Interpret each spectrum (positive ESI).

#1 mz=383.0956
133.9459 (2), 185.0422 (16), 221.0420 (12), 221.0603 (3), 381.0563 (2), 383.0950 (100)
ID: Likely formula C15H20O10 ([M+Na]+, ion C15H20NaO10+). tR 44 s.
Structure candidates for C15H20O10 [M+Na]+, most likely first: Benzoic acid + 1O, 2MeO, O-Hex, COc1cc(C(=O)OC2OC(CO)C(O)C(O)C2O)cc(OC)c1O 7%; COc1cc(C(=O)OC2OC(CO)C(O)C(O)C2O)cc(O)c1OC 7%; Glucosyringic acid, COc1cc(C(=O)O)cc(OC)c1OC1OC(CO)C(O)C(O)C1O 7%; COc1cc(C(=O)O)c(OC)cc1OC1OC(CO)C(O)C(O)C1O (in silico) 5%; not listed 74%
Peaks: 383.0950 = C15H20NaO10+ (precursor); 221.0420 = C9H10NaO5+; 185.0422 = C6H10NaO5+

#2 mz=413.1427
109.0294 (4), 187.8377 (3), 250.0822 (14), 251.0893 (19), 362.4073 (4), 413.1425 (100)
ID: Likely formula C17H26O10 ([M+Na]+, ion C17H26NaO10+). tR 45 s.
Structure candidates for C17H26O10 [M+Na]+, most likely first: CCC(O)c1cc(OC)c(OC2OC(CO)C(O)C(O)C2O)c(OC)c1O (in silico) 5%; COc1cc(CC(O)CO)cc(OC)c1OC1OC(CO)C(O)C(O)C1O 5%; not listed 90%
Peaks: 413.1425 = C17H26NaO10+ (precursor); 251.0893 = C11H16NaO5+; 250.0822 = C11H15NaO5+•; 109.0294 = C6H5O2+

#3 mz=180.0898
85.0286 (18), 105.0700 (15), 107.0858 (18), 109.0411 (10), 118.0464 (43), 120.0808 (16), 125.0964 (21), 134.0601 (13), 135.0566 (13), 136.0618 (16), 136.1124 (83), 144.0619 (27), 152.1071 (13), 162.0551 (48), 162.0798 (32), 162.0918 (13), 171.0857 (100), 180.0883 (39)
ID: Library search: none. No confident formula. Neutral losses: H2O to 162.0798. By mass alone: 120.0808 C8H10N+, 107.0858 C8H11+, 105.0700 C8H9+. Commonly read as 120.0808 (phenylalanine immonium), though other structures fit. tR 51 s.

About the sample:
Source given for the study: Homo sapiens
MS platform: Q Exactive
Setting: house
Material: surface swab
Extract: ethanol
Study: Homechem LCMS data
Accession: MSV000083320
